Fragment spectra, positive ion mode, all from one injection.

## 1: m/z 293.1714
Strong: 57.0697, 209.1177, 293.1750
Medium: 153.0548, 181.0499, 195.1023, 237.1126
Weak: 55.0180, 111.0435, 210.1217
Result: Tentative composition C17H25O4+. This scan alone may not settle the call. Retention 2.8 min.
Fragment ions: 293.1750 = precursor | 237.1126 = C13H17O4+ (C4H8 lost) | 209.1177 = C12H17O3+ (C5H8O lost) | 195.1023 = C11H15O3+ (C6H10O lost) | 181.0499 = C9H9O4+ | 153.0548 = C8H9O3+ | 111.0435 = C6H7O2+ | 57.0697 = C4H9+ | 55.0180 = C3H3O+

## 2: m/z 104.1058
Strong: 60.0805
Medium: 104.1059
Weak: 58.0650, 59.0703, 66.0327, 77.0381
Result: Likely Choline, C[N+](C)(C)CCO (C5H14NO, [M]+). Retention 2.8 min.
Possible structures for C5H14NO [M]+ (probability): 0.90 Choline, C[N+](C)(C)CCO | 0.10 other
Fragment ions: 104.1059 = precursor | 60.0805 = C3H10N+ protonated trimethylamine | 58.0650 = C3H8N+ dimethyliminium

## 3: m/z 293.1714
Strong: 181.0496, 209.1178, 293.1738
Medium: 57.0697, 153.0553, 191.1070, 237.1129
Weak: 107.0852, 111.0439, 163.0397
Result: By mass alone: 111.0439 C6H7O2+, 107.0852 C8H11+, 57.0697 C4H9+. Retention 3.2 min.

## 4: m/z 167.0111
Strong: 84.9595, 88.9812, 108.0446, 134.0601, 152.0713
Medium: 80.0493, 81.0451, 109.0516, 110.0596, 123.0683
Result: Likely inorganic or metal-containing ion. This scan alone may not settle the call. Retention 3.1 min.

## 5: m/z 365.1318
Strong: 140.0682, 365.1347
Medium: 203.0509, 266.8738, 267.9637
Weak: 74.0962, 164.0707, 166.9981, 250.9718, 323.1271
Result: By mass alone: 74.0962 C4H12N+. Retention 3.2 min.

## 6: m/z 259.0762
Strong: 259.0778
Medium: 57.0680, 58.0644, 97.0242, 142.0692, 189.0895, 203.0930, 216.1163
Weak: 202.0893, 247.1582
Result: Unknown. Retention 3.3 min.

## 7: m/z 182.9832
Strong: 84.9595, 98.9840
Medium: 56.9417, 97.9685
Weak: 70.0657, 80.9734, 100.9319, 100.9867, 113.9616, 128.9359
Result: Likely inorganic or metal-containing ion. Retention 3.5 min.

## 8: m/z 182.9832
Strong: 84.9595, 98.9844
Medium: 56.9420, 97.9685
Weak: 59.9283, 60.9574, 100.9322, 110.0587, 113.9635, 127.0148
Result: Likely inorganic or metal-containing ion. Retention 3.6 min.

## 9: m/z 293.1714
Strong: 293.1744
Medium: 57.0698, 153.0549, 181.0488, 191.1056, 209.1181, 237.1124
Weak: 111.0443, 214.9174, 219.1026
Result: Neutral losses: C4H8 to 237.1124. By mass alone: 111.0443 C6H7O2+, 57.0698 C4H9+. Retention 3.3 min.

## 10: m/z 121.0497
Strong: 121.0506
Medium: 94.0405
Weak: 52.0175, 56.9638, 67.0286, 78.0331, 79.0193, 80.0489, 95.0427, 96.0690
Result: Tentatively Purine, c1ncc2nc[nH]c2n1 (C5H4N4, [M+H]+). Retention 2.8 min.
Possible structures for C5H4N4 [M+H]+ (probability): 0.69 Purine, c1ncc2nc[nH]c2n1 | 0.03 2,4,7,8-tetrazabicyclo[4.2.1]nona-1(8),2,4,6(9)-tetraene, C1=NC=Nc2cc1[nH]n2 | 0.28 other
Fragment ions: 121.0506 = precursor | 94.0405 = C4H4N3+ (HCN lost) | 67.0286 = C3H3N2+ (C2H2N2 lost) | 52.0175 = C3H2N+ (C2H3N3 lost)

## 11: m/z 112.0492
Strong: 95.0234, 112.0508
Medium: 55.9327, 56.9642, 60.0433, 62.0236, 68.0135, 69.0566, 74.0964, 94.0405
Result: Tentative composition C4H6N3O+. Retention 3.0 min.

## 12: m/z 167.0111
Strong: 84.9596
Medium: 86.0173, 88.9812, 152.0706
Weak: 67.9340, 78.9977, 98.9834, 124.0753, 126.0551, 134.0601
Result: Likely inorganic or metal-containing ion. Retention 3.6 min.

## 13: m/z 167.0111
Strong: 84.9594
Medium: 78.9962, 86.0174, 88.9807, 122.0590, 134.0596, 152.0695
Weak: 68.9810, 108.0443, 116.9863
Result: Likely inorganic or metal-containing ion. This scan alone may not settle the call. Retention 3.2 min.

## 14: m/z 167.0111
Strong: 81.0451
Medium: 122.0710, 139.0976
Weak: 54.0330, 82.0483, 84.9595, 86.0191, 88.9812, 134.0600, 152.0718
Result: Likely inorganic or metal-containing ion. This scan alone may not settle the call. Retention 3.0 min.

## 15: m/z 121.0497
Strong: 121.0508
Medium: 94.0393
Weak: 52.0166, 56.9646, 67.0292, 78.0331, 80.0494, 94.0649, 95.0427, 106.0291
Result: Tentatively Purine, c1ncc2nc[nH]c2n1 (C5H4N4, [M+H]+). This scan alone may not settle the call. Retention 3.3 min.
Possible structures for C5H4N4 [M+H]+ (probability): 0.67 Purine, c1ncc2nc[nH]c2n1 | 0.33 other
Fragment ions: 121.0508 = precursor | 94.0393 = C4H4N3+ (HCN lost) | 67.0292 = C3H3N2+ (C2H2N2 lost)

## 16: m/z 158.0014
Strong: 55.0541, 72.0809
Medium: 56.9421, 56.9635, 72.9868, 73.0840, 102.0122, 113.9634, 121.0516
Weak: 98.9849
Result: Not annotated. Retention 3.2 min.

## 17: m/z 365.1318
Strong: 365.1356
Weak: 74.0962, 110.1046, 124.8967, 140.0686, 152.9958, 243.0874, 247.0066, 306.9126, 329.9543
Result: By mass alone: 74.0962 C4H12N+. Retention 3.4 min.

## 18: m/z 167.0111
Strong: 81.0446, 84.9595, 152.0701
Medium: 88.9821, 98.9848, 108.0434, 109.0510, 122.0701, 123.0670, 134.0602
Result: Likely inorganic or metal-containing ion. This scan alone may not settle the call. Retention 3.1 min.

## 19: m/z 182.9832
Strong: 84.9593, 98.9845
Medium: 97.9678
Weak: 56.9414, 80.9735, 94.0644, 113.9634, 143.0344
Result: Likely inorganic or metal-containing ion. Retention 3.5 min.

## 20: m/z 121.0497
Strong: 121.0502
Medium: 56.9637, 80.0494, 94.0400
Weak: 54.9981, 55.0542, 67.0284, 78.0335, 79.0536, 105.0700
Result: Tentatively Purine, c1ncc2nc[nH]c2n1 (C5H4N4, [M+H]+). Retention 3.3 min.
Possible structures for C5H4N4 [M+H]+ (probability): 0.70 Purine, c1ncc2nc[nH]c2n1 | 0.30 other
Fragment ions: 121.0502 = precursor | 94.0400 = C4H4N3+ (HCN lost) | 67.0284 = C3H3N2+ (C2H2N2 lost)

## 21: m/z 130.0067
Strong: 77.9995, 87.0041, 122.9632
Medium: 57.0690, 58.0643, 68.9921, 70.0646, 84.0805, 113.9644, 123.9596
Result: Probably not a sample metabolite as such: iron adduct ion, FeC4H10O+. This scan alone may not settle the call. Retention 3.5 min.

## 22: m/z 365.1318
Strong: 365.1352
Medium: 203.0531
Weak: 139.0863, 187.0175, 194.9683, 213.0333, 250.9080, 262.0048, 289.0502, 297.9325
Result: By mass alone: 139.0863 C7H11N2O+. Retention 2.7 min.

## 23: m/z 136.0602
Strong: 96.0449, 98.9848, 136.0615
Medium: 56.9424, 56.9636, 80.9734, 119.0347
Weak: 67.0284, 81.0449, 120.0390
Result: Ion formula C5H6N5+; adduct and structure open. Some main peaks are unassigned, so the spectrum may be mixed. Retention 3.1 min.

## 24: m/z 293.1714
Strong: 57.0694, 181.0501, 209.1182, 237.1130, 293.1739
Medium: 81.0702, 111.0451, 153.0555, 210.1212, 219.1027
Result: Tentative composition C17H25O4+. This scan alone may not settle the call. Retention 3.6 min.
Fragment ions: 293.1739 = precursor | 181.0501 = C9H9O4+ | 153.0555 = C8H9O3+ | 81.0702 = C6H9+ | 57.0694 = C4H9+

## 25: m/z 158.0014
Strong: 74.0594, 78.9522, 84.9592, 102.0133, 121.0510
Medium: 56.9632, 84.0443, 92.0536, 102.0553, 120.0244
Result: No confident match or formula. Retention 2.7 min.

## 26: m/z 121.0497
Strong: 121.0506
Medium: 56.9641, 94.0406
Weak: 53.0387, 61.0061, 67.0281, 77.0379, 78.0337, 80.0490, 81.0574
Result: Ion formula C5H5N4+; adduct and structure open. This scan alone may not settle the call. Retention 3.2 min.

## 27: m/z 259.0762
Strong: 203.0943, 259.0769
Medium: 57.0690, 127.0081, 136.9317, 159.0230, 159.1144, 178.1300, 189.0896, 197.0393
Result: No confident match or formula. Retention 3.3 min.

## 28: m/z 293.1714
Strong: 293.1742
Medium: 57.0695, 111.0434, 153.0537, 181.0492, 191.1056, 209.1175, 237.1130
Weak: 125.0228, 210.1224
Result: By mass alone: 57.0695 C4H9+. Retention 3.1 min.

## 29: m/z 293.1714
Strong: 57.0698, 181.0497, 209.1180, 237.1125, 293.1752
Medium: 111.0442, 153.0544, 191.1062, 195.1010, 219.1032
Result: Neutral losses: C4H8 to 237.1125. By mass alone: 111.0442 C6H7O2+, 57.0698 C4H9+. Retention 3.2 min.

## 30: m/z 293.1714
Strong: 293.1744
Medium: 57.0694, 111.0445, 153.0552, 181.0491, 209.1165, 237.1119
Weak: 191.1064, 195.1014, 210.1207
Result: Tentative composition C17H25O4+. This scan alone may not settle the call. Retention 2.8 min.
Fragment ions: 293.1744 = precursor | 237.1119 = C13H17O4+ (C4H8 lost) | 209.1165 = C12H17O3+ (C5H8O lost) | 195.1014 = C11H15O3+ (C6H10O lost) | 191.1064 = C12H15O2+ | 181.0491 = C9H9O4+ | 153.0552 = C8H9O3+ | 111.0445 = C6H7O2+ | 57.0694 = C4H9+

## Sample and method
Species: Streptomyces sp.
Sample metadata: medium: GYM; strain: CBMAI 2043; material: culture broth
Study: Endophytic Streptomyces sp. CBMAI 2043
